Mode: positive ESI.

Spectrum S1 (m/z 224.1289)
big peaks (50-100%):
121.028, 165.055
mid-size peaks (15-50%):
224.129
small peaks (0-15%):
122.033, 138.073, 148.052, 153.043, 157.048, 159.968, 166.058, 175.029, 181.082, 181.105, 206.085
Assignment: Ion formula probably C12H18NO3+. This spectrum alone may not be enough to confirm it. Estimated probability 0.73. It comes off at 37 s.
Assigned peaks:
m/z 121.028 C7H5O2+
m/z 165.055 C9H9O3+ (loss of C3H9N)
m/z 224.129 C12H18NO3+ precursor

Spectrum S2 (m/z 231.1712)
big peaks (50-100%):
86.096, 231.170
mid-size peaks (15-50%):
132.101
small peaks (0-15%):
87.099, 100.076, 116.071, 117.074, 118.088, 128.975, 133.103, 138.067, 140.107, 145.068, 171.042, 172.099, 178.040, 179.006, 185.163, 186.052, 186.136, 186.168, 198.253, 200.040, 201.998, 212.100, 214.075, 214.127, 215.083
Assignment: C11H23N2O3+; most likely C11H22N2O3 as [M+H]+. No structure assigned. This scan alone may not settle the call. Estimated probability 0.78. It comes off at 38 s.
Possible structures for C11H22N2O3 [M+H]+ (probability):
2-(5-aminopentanoylamino)-4-methylpentanoic acid, CC(C)CC(NC(=O)CCCCN)C(=O)O (17%)
Valylleucine, CC(C)CC(NC(=O)C(N)C(C)C)C(=O)O (8%)
something else (75%)
Assigned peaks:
m/z 86.096 C5H12N+
m/z 100.076 C5H10NO+
m/z 116.071 C5H10NO2+
m/z 132.101 C6H14NO2+ (loss of C5H9NO)
m/z 231.170 C11H23N2O3+ precursor

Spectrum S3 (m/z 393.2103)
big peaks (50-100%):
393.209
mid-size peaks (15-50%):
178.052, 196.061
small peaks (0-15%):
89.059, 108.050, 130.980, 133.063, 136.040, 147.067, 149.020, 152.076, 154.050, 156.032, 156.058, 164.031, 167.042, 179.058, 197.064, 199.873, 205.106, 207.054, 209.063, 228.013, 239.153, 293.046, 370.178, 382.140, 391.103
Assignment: Ion formula probably C16H34NaO9+. This ion alone may not settle the call. It comes off at 45 s.

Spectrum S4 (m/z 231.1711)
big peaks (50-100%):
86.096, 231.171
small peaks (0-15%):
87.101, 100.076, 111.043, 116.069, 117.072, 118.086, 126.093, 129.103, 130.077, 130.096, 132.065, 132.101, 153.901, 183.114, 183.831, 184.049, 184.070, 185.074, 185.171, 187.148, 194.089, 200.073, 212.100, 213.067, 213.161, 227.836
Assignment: C11H23N2O3+; most likely C11H22N2O3 as [M+H]+. No structure assigned. This scan alone may not settle the call. Estimated probability 0.93. It comes off at 33 s.
Possible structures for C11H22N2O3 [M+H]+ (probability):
Valylleucine, CC(C)CC(NC(=O)C(N)C(C)C)C(=O)O (7%)
ValylIsoleucine, CCC(C)C(NC(=O)C(N)C(C)C)C(=O)O (6%)
Leucylvaline, CC(C)CC(N)C(=O)NC(C(=O)O)C(C)C (5%)
CCCCNCC(=O)NC(C(=O)O)C(C)C (3%)
2-(5-aminopentanoylamino)-4-methylpentanoic acid, CC(C)CC(NC(=O)CCCCN)C(=O)O (3%)
something else (76%)
Assigned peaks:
m/z 86.096 C5H12N+
m/z 118.086 C5H12NO2+
m/z 129.103 C6H13N2O+
m/z 132.101 C6H14NO2+ (loss of C5H9NO)
m/z 231.171 C11H23N2O3+ precursor

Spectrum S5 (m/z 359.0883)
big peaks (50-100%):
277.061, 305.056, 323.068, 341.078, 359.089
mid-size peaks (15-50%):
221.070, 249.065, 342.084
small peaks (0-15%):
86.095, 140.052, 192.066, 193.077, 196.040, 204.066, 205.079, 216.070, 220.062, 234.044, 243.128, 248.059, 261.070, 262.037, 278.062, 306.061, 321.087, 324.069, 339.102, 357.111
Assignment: C17H15N2O7+; most likely C17H14N2O7 as [M+H]+. No structure assigned. Estimated probability 0.93. It comes off at 40 s.
Assigned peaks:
m/z 192.066 C10H10NO3+
m/z 204.066 C11H10NO3+
m/z 221.070 C14H9N2O+
m/z 249.065 C15H9N2O2+
m/z 277.061 C16H9N2O3+ (loss of CH6O4)
m/z 305.056 C17H9N2O4+ (loss of 3 H2O)
m/z 341.078 C17H13N2O6+ (loss of H2O)
m/z 359.089 C17H15N2O7+ precursor

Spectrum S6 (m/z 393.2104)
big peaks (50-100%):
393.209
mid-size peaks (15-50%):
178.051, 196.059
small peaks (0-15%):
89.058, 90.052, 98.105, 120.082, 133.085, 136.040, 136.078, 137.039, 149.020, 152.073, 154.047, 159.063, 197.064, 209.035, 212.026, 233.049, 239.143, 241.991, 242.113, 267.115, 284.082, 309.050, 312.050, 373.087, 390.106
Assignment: Ion formula probably C16H34NaO9+. This ion alone may not settle the call. It comes off at 43 s.

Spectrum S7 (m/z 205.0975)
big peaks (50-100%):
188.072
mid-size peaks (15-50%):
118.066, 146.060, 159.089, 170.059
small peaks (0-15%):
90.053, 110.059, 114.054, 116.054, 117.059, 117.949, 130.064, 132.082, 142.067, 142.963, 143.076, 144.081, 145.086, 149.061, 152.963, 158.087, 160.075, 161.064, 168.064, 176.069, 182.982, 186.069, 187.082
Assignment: [M+H]+ of C11H12N2O2, probably Tryptophan, NC(Cc1c[nH]c2ccccc12)C(=O)O. This scan alone may not settle the call. Estimated probability 0.87. It comes off at 32 s.
Possible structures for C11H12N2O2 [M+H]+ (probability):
Tryptophan, NC(Cc1c[nH]c2ccccc12)C(=O)O (87%)
something else (13%)
Assigned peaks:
m/z 118.066 C8H8N+ from *c1c[nH]c2ccccc12
m/z 130.064 C9H8N+ indolylmethyl (quinolinium)
m/z 144.081 C10H10N+ (loss of CH3NO2)
m/z 146.060 C9H8NO+ (loss of C2H5NO)
m/z 160.075 C10H10NO+ (loss of CH3NO)
m/z 188.072 C11H10NO2+ (loss of NH3)

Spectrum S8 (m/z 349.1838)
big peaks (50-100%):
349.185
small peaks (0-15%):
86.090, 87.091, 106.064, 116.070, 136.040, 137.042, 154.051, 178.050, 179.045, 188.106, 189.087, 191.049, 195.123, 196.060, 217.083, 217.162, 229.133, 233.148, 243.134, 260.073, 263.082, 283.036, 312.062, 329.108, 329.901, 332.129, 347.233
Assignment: Ion formula probably C14H30NaO8+. This ion alone may not settle the call. It comes off at 40 s.

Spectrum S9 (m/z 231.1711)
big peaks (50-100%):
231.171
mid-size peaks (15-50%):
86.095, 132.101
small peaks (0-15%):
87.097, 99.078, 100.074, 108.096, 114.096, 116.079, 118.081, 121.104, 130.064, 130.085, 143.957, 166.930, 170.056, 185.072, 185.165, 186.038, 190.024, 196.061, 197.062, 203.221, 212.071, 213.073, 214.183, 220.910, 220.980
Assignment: C11H23N2O3+; most likely C11H22N2O3 as [M+H]+. No structure assigned. It comes off at 39 s.

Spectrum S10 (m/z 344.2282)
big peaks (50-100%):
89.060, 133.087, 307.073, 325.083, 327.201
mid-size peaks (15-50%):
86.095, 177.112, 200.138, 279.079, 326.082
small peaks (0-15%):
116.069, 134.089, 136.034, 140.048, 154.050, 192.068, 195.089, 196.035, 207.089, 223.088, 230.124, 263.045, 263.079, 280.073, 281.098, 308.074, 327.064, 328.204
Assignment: Composition C14H34NO8+; not identified further. Some main peaks are unassigned, so the spectrum may be mixed. It comes off at 44 s.

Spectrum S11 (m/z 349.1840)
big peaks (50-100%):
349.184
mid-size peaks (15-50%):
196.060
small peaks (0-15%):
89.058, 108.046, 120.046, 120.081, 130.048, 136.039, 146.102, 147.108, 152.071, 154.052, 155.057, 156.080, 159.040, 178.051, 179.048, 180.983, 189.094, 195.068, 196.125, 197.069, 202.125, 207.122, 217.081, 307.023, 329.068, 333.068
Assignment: Ion formula probably C14H30NaO8+. This ion alone may not settle the call. It comes off at 40 s.

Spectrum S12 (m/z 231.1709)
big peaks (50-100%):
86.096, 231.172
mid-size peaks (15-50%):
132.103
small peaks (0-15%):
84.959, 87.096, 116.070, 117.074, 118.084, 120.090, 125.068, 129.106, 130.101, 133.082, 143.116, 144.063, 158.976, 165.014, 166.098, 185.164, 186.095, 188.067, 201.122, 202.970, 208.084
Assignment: Losses from the precursor: CH2O2 to 185.164. Ranked ion formulas (unconfirmed): C11H23N2O3+ (38% of fragment height). Top candidate: [M+H]+ of C11H22N2O3. If C11H23N2O3+: fragments: 185.164 C10H21N2O+, 116.070 C5H10NO2+, 86.096 C5H12N+. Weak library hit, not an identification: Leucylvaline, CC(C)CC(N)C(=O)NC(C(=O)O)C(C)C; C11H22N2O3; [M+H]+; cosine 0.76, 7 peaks. It comes off at 34 s.

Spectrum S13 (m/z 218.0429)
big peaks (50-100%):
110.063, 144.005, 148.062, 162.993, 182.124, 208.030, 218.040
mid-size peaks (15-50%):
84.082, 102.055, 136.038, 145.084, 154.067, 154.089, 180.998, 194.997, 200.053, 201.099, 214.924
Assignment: Composition C9H9NNaO4+; not identified further. This ion alone may not settle the call. It comes off at 44 s.

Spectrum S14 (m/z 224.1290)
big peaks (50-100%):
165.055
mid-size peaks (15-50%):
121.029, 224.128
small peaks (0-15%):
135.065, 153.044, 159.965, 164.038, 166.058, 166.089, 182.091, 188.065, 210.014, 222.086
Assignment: Ion formula probably C12H18NO3+. This spectrum alone may not be enough to confirm it. Estimated probability 0.52. It comes off at 38 s.
Assigned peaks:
m/z 121.029 C7H5O2+
m/z 165.055 C9H9O3+ (loss of C3H9N)
m/z 224.128 C12H18NO3+ precursor

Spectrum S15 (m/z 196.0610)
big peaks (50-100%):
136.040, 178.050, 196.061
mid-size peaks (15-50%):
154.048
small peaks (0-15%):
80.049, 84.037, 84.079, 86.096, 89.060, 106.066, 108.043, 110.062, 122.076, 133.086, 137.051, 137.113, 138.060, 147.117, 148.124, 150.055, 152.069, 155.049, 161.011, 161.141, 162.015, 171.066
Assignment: C9H10NO4+; most likely C9H9NO4 as [M+H]+. No structure assigned. This scan alone may not settle the call. Estimated probability 0.93. It comes off at 40 s.
Assigned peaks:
m/z 80.049 C5H6N+
m/z 136.040 C7H6NO2+ (loss of C2H4O2)
m/z 178.050 C9H8NO3+ (loss of H2O)
m/z 196.061 C9H10NO4+ precursor

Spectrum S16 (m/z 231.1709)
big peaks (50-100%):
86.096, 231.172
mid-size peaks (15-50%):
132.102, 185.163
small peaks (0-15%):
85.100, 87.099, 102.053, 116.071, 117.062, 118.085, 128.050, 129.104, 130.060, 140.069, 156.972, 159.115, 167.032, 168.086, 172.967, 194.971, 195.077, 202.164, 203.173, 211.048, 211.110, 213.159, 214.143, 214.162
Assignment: C11H23N2O3+; most likely C11H22N2O3 as [M+H]+. No structure assigned. This scan alone may not settle the call. Estimated probability 0.93. It comes off at 38 s.
Possible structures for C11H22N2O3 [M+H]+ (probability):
Valylleucine, CC(C)CC(NC(=O)C(N)C(C)C)C(=O)O (7%)
ValylIsoleucine, CCC(C)C(NC(=O)C(N)C(C)C)C(=O)O (6%)
Leucylvaline, CC(C)CC(N)C(=O)NC(C(=O)O)C(C)C (5%)
CCCCNCC(=O)NC(C(=O)O)C(C)C (3%)
2-(5-aminopentanoylamino)-4-methylpentanoic acid, CC(C)CC(NC(=O)CCCCN)C(=O)O (3%)
something else (76%)
Assigned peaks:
m/z 86.096 C5H12N+
m/z 116.071 C5H10NO2+
m/z 132.102 C6H14NO2+ (loss of C5H9NO)
m/z 213.159 C11H21N2O2+ (loss of H2O)
m/z 214.143 C11H20NO3+ (loss of NH3)
m/z 231.172 C11H23N2O3+ precursor

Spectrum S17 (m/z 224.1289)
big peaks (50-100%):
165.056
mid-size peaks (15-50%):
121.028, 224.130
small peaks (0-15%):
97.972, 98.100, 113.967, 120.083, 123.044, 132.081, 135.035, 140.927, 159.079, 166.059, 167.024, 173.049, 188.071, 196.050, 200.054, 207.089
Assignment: Ion formula probably C12H18NO3+. This spectrum alone may not be enough to confirm it. It comes off at 39 s.

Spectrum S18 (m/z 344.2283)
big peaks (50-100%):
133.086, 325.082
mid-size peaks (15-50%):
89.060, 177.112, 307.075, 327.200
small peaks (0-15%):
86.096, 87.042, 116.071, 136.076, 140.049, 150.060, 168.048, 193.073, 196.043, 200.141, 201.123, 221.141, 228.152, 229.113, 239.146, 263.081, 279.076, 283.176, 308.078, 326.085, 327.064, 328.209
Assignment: Composition C14H34NO8+; not identified further. It comes off at 45 s.

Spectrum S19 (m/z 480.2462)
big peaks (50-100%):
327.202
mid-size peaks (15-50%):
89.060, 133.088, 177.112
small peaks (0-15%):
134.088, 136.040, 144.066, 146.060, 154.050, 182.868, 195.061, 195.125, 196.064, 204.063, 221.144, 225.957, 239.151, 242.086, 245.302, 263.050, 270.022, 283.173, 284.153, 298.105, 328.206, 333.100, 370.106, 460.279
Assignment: Ion formula probably C21H38NO11+. Estimated probability 0.51. It comes off at 43 s.
Assigned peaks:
m/z 89.060 C4H9O2+
m/z 133.088 C9H11N+•
m/z 136.040 C7H6NO2+
m/z 154.050 C7H8NO3+
m/z 177.112 C8H17O4+
m/z 283.173 C12H27O7+
m/z 327.202 C14H31O8+

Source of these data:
Organism or sample type: Homo sapiens
Acquired on: maXis
Method: RP C18 LC-MS/MS positive, maXis qTOF
Extract: 90% ethanol
Material: feces (swab extract)
Dataset: AMG 500 antibiotics 09222016
